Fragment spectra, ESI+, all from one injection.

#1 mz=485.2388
[219.174,999][C15H23O+]  [113.096,685][C7H13O+]  [439.321,270]  [421.310,217]  [467.315,217]  [251.164,210][C15H23O3+]  [109.102,197][C8H13+]  [187.148,191][C14H19+]  [237.185,190][C15H25O2+]  [201.164,183][C15H21+]  [449.305,171]  [139.112,160][C9H15O+]  [107.086,158][C8H11+]  [159.117,155][C12H15+]  [81.070,137][C6H9+]  [333.953,131]  [145.101,128][C11H13+]  [95.086,120][C7H11+]  [205.159,111][C14H21O+]  [161.132,106][C12H17+]  [125.096,99][C8H13O+]  [333.919,99]
What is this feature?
Best ion formula, uncertain: C24H37O10+. Observed at 311 s.

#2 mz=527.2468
[527.245,999][C24H40NaO11+ (precursor)]  [289.054,150][C9H14NaO9+]  [287.037,138][C9H12NaO9+]  [483.255,99]  [263.198,76][C15H28NaO2+]  [333.954,68]  [365.105,67][C12H22NaO11+]  [261.182,63][C15H26NaO2+]  [333.918,55]  [279.191,54]  [243.048,49][C8H12NaO7+]  [333.991,40]  [432.693,35]  [82.908,34]  [52.953,34]  [406.343,29]  [82.896,27]
What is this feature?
C24H40NaO11+; most likely C24H40O11 as [M+Na]+. No structure assigned. Observed at 311 s.

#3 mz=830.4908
[145.050,999][C6H9O4+]  [85.029,925][C4H5O2+]  [407.331,778][C29H43O+]  [205.159,737][C14H21O+]  [201.164,690][C15H21+]  [425.341,502][C29H45O2+]  [453.336,411][C30H45O3+]  [127.039,407][C6H7O3+]  [163.060,365][C6H11O5+]  [189.164,329][C14H21+]  [207.174,214][C14H23O+]  [435.327,208][C30H43O2+]  [187.148,170][C14H19+]  [97.029,168][C5H5O2+]  [325.113,148][C12H21O10+]  [219.174,131][C15H23O+]  [471.347,130][C30H47O4+]  [342.140,105][C12H24NO10+]  [180.087,92][C6H14NO5+]  [203.180,91][C15H23+]  [247.169,89][C16H23O2+]  [389.320,87][C29H41+]
Annotation?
[M+NH4]+ of C42H68O15; a weak lead is CC1(C)CCC2(C(=O)OC3OC(CO)C(O)C(O)C3OC3OC(CO)C(O)C(O)C3O)CCC3(C)C(=CCC4C5(C)CC(O)C(O)C(C)(C)C5CCC43C)C2C1O or something close to it. Observed at 313 s.
Candidates for C42H68O15 [M+NH4]+, with the chance of each: CC1(C)CCC2(C(=O)OC3OC(CO)C(O)C(O)C3OC3OC(CO)C(O)C(O)C3O)CCC3(C)C(=CCC4C5(C)CC(O)C(O)C(C)(C)C5CCC43C)C2C1O (33%) | CC1(C)CCC2(C(=O)OC3OC(COC4OC(CO)C(O)C(O)C4O)C(O)C(O)C3O)CCC3(C)C(=CCC4C5(C)CC(O)C(O)C(C)(C)C5CCC43C)C2C1O (3%) | other (64%)

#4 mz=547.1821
[341.139,999][C20H21O5+]  [547.181,959][C27H31O12+ (precursor)]  [369.133,724][C21H21O6+]  [294.089,351][C18H14O4+•]  [337.108,296][C20H17O5+]  [367.118,189][C21H19O6+]  [325.108,155][C19H17O5+]  [357.134,147][C20H21O6+]  [326.116,140][C19H18O5+•]  [309.111,126]  [338.116,116][C20H18O5+•]  [385.126,116]  [323.092,103][C19H15O5+]  [267.101,87][C17H15O3+]  [307.095,86]  [329.139,67][C19H21O5+]  [353.103,64][C20H17O6+]  [319.096,62][C20H15O4+]  [339.123,55][C20H19O5+]  [355.118,54][C20H19O6+]  [291.102,52][C19H15O3+]  [85.029,48][C4H5O2+]
Best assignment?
Best ion formula, uncertain: C27H31O12+. Observed at 317 s.

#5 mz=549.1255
[301.071,999][C16H13O6+]  [343.153,123]  [371.148,69][C21H23O6+]  [296.103,36]  [177.089,34]  [207.099,34]  [339.122,32]  [369.133,32]
What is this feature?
Best ion formula, uncertain: C25H25O14+. Observed at 317 s.
Candidates, with the chance of each: Peonidin 3-(6''-malonyl-glucoside), COc1cc(-c2[o+]c3cc(O)cc(O)c3cc2OC2OC(COC(=O)CC(=O)O)C(O)C(O)C2O)ccc1O as [M]+ (5%) | Chrysoeriol 7-O-(6''-malonyl-glucoside), COc1cc(-c2cc(=O)c3c(O)cc(OC4OC(COC(=O)CC(=O)O)C(O)C(O)C4O)cc3o2)ccc1O as [M+H]+ (5%) | COc1c(OC2OC(COC(=O)CC(=O)O)C(O)C(O)C2O)cc2oc(-c3ccc(O)cc3)cc(=O)c2c1O as [M+H]+ (3%) | COc1c(OC2OC(COC(=O)CC(=O)O)C(O)C(O)C2O)cc2occ(-c3ccc(O)cc3)c(=O)c2c1O as [M+H]+ (3%) | other (84%)

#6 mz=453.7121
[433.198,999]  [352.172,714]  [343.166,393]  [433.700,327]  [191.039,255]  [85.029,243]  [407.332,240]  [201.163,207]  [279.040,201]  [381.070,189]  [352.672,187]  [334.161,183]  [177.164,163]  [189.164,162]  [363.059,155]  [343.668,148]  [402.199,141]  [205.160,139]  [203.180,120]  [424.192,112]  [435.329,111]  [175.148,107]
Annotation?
Unassigned. Observed at 321 s.

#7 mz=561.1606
[355.118,999][C20H19O6+]  [383.113,604][C21H19O7+]  [561.160,589][C27H29O13+ (precursor)]  [308.068,509][C18H12O5+•]  [351.086,260][C20H15O6+]  [339.086,203][C19H15O6+]  [399.108,182][C21H19O8+]  [323.091,151][C19H15O5+]  [340.095,124][C19H16O6+•]  [352.095,117][C20H16O6+•]  [353.102,105][C20H17O6+]  [281.081,101][C17H13O4+]  [381.097,101][C21H17O7+]  [371.113,88][C20H19O7+]  [295.097,79][C18H15O4+]  [337.071,77][C19H13O6+]  [367.081,75][C20H15O7+]  [85.029,66][C4H5O2+]  [343.118,60][C19H19O6+]  [261.075,52][C14H13O5+]  [333.075,41][C20H13O5+]  [385.092,40][C20H17O8+]
Identity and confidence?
Best ion formula, uncertain: C27H29O13+. Observed at 323 s.

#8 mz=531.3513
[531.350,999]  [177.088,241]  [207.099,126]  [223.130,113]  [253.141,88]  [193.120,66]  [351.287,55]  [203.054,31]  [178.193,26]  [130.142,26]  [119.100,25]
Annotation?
Mass differences fit C6H12O6 to 351.287. Ranked ion formulas (unconfirmed): C26H52NaO9+, score 0.35. Observed at 327 s.

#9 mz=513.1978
[265.143,999][C15H21O4+]  [179.070,870][C10H11O3+]  [247.133,116][C15H19O3+]  [161.060,102][C10H9O2+]  [69.071,93][C5H9+]  [333.984,77]  [333.948,70]  [229.122,68][C15H17O2+]  [265.172,65]  [217.123,44][C14H17O2+]  [315.870,40]  [203.106,39]  [308.172,38]  [177.054,37]  [119.049,37]
What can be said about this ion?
Best ion formula, uncertain: C24H33O12+. Observed at 328 s.

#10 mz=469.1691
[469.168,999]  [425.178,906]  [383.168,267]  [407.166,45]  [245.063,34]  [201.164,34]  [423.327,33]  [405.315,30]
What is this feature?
Mass differences fit CO2 to 425.178, C3H2O3 to 383.168. Observed at 329 s.

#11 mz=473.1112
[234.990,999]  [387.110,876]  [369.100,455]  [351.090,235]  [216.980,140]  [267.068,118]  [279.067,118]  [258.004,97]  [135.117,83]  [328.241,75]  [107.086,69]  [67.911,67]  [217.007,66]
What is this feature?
Mass differences fit C3H2O3 to 387.110. By mass alone: 135.117 C10H15+. Observed at 331 s.

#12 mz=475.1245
[91.055,999][C7H7+]  [335.091,691][C20H15O5+]  [293.081,416][C18H13O4+]  [353.103,244][C20H17O6+]  [311.091,220][C18H15O5+]  [439.103,166][C23H19O9+]  [233.044,145][C12H9O5+]  [323.092,94][C19H15O5+]  [457.111,91]  [191.034,85][C10H7O4+]  [317.081,80][C20H13O4+]  [257.081,65][C15H13O4+]  [421.092,64][C23H17O8+]  [269.081,51][C16H13O4+]  [245.044,48][C13H9O5+]  [203.034,47][C11H7O4+]  [239.070,42][C15H11O3+]  [129.018,35]  [307.096,34]  [295.061,33]  [97.029,32]  [251.070,31]
What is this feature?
Best ion formula, uncertain: C23H23O11+. Observed at 334 s.

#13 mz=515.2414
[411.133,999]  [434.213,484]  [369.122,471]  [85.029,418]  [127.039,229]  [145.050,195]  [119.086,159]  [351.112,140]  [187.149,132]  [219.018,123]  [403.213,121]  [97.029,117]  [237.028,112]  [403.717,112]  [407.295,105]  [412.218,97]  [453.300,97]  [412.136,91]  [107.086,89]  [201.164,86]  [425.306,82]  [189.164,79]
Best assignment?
By mass alone: 145.050 C6H9O4+, 127.039 C6H7O3+, 119.086 C9H11+, 107.086 C8H11+, 97.029 C5H5O2+, 85.029 C4H5O2+. Observed at 339 s.

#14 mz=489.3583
[333.141,999]  [407.332,467][C29H43O+]  [85.029,449][C4H5O2+]  [453.338,409][C30H45O3+]  [332.138,396]  [219.018,350]  [369.123,340]  [257.086,318]  [201.164,309][C15H21+]  [237.028,300]  [425.342,256][C29H45O2+]  [258.089,255]  [127.039,250][C6H7O3+]  [97.029,236][C5H5O2+]  [370.127,220]  [205.159,218][C14H21O+]  [471.346,205][C30H47O4+]  [489.358,204][C30H49O5+ (precursor)]  [435.327,194][C30H43O2+]  [189.163,193][C14H21+]  [187.148,193][C14H19+]  [69.034,145][C4H5O+]
What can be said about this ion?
C30H49O5+; most likely C30H48O5 as [M+H]+. No structure assigned. Observed at 340 s.

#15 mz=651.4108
[551.322,999][C30H47O9+]  [189.164,425][C14H21+]  [587.395,366][C35H55O7+]  [207.174,173][C14H23O+]  [203.144,171][C14H19O+]  [407.331,124][C29H43O+]  [249.149,124][C15H21O3+]  [191.180,116][C14H23+]  [175.148,114][C13H19+]  [334.002,90]  [221.153,76][C14H21O2+]  [633.402,73][C36H57O9+]  [453.336,73][C30H45O3+]  [519.333,65][C30H47O7+]  [605.407,64][C35H57O8+]  [389.320,56]  [333.968,48]  [201.164,48][C15H21+]  [187.148,47][C14H19+]  [193.159,45][C13H21O+]  [589.409,44][C35H57O7+]  [571.932,42]
Best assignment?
Likely CC1(C)CCC2(C(=O)OC3OC(CO)C(O)C(O)C3O)CCC3(C)C(=CCC4C5(C)CC(O)C(O)C(C)(C)C5CCC43C)C2C1O or a close isomer (C36H58O10, [M+H]+). Observed at 344 s.
Candidates for C36H58O10 [M+H]+, with the chance of each: Pedunculoside, CC1CCC2(C(=O)OC3OC(CO)C(O)C(O)C3O)CCC3(C)C(=CCC4C5(C)CCC(O)C(C)(CO)C5CCC43C)C2C1(C)O (22%) | CC1(C)CCC2(C(=O)OC3OC(CO)C(O)C(O)C3O)CCC3(C)C(=CCC4C5(C)CC(O)C(O)C(C)(C)C5CCC43C)C2C1O (7%) | Rosamultin, CC1CCC2(C(=O)OC3OC(CO)C(O)C(O)C3O)CCC3(C)C(=CCC4C5(C)CC(O)C(O)C(C)(C)C5CCC43C)C2C1(C)O (6%) | CC1(C)CC(O)C2(C(=O)O)CCC3(C)C(=CCC4C5(C)C(O)CC(OC6OC(CO)C(O)C(O)C6O)C(C)(C)C5CCC43C)C2C1 (3%) | other (62%)

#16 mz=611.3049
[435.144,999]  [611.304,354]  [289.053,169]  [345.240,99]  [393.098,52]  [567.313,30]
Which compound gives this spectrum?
Ion formula C29H48NaO12+; adduct and structure open. This scan alone may not settle the call. Observed at 345 s.

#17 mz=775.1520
[599.119,999][C32H23O12+]  [437.087,211][C23H17O9+]  [287.055,163][C15H11O6+]  [286.047,155][C15H10O6+•]  [163.039,74][C9H7O3+]  [419.076,56][C23H15O8+]  [775.143,38][C38H31O18+ (precursor)]
What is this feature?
Best ion formula, uncertain: C38H31O18+. This scan alone may not settle the call. Observed at 357 s.

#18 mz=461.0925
[127.039,999][C6H7O3+]  [109.029,430][C6H5O2+]  [85.029,388][C4H5O2+]  [189.040,243][C7H9O6+]  [81.034,241][C5H5O+]  [213.039,161][C9H9O6+]  [69.034,137][C4H5O+]  [97.029,135][C5H5O2+]  [171.029,135][C7H7O5+]  [99.045,108][C5H7O2+]  [339.071,71][C15H15O9+]  [187.060,63][C8H11O5+]  [235.060,62][C12H11O5+]  [151.039,62][C8H7O3+]  [231.050,61][C9H11O7+]  [87.008,60][C3H3O3+]  [111.044,59][C6H7O2+]  [105.019,49][C3H5O4+]  [461.093,47][C18H21O14+ (precursor)]  [145.050,47][C6H9O4+]  [193.050,44][C10H9O4+]  [253.071,43][C12H13O6+]
What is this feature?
Best ion formula, uncertain: C18H21O14+. Observed at 362 s.

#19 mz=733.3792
[127.039,999][C6H7O3+]  [231.050,234][C9H11O7+]  [109.029,231][C6H5O2+]  [393.314,141]  [81.034,137][C5H5O+]  [421.310,115][C29H41O2+]  [439.321,112][C29H43O3+]  [85.029,109][C4H5O2+]  [187.148,104][C14H19+]  [457.332,102][C29H45O4+]  [247.169,94][C16H23O2+]  [69.034,92][C4H5O+]  [411.325,91][C28H43O2+]  [205.159,83][C14H21O+]  [203.180,66][C15H23+]  [99.045,61][C5H7O2+]  [213.039,60][C9H9O6+]  [191.179,48][C14H23+]  [189.164,43][C14H21+]  [191.143,43][C13H19O+]  [261.185,43][C17H25O2+]  [375.305,42][C28H39+]
Best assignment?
Best ion formula, uncertain: C39H57O13+. Another ion of the same compound would help confirm this. Observed at 363 s.

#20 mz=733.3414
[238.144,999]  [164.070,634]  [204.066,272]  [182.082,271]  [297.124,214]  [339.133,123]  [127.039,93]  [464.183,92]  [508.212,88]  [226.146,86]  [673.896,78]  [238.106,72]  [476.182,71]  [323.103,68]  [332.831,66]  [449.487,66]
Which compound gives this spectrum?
Best ion formula, uncertain: C38H53O14+. This scan alone may not settle the call. Much of the strong signal is not assigned to this ion. Observed at 373 s.

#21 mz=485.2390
[219.175,999][C15H23O+]  [113.096,284][C7H13O+]  [69.071,257][C5H9+]  [93.070,251][C7H9+]  [139.112,206][C9H15O+]  [237.185,188][C15H25O2+]  [95.086,153][C7H11+]  [109.102,148][C8H13+]  [127.039,145][C6H7O3+]  [121.102,130][C9H13+]  [201.164,126][C15H21+]  [163.112,116][C11H15O+]  [145.101,111][C11H13+]  [334.044,103]  [81.071,88][C6H9+]  [123.117,88][C9H15+]  [149.096,83][C10H13O+]  [85.029,79][C4H5O2+]  [149.132,72][C11H17+]  [159.117,69][C12H15+]  [221.190,68][C15H25O+]  [159.029,67][C6H7O5+]
What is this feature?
C24H37O10+; most likely C24H36O10 as [M+H]+. No structure assigned. Observed at 380 s.

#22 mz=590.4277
[133.086,999]  [89.060,981]  [291.232,481][C19H31O2+]  [71.086,380][C5H11+]  [247.206,277][C17H27O+]  [177.113,263]  [165.091,233][C10H13O2+]  [85.102,213][C6H13+]  [573.399,205][C31H57O9+]  [334.067,172]  [87.045,135][C4H7O2+]  [121.065,130][C8H9O+]  [221.138,91]  [335.258,87]  [147.080,82][C10H11O+]  [447.257,80]  [131.070,72][C6H11O3+]  [57.071,71][C4H9+]  [209.117,70][C12H17O3+]  [273.221,56][C19H29O+]  [315.180,54][C16H27O6+]  [301.156,54]
Identity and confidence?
[M+NH4]+ of C31H56O9; a weak lead is CCCCCCCCCc1ccc(OCCOCCOCCOCCOCCOCCOCCOCCO)cc1 or something close to it. Observed at 407 s.
Candidates for C31H56O9 [M+NH4]+, with the chance of each: CCCCCCCCCc1ccc(OCCOCCOCCOCCOCCOCCOCCOCCO)cc1 (30%) | CCCCCCC(C)(C)c1ccc(OCCOCCOCCOCCOCCOCCOCCOCCO)cc1 (20%) | other (50%)

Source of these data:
Sample origin: Monarda punctata
Acquired on: Orbitrap Fusion
Study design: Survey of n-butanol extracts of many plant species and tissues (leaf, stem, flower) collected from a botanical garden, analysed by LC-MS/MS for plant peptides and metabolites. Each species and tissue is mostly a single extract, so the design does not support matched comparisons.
Material: stem
Setting: botanical garden, adult live plants
Dataset: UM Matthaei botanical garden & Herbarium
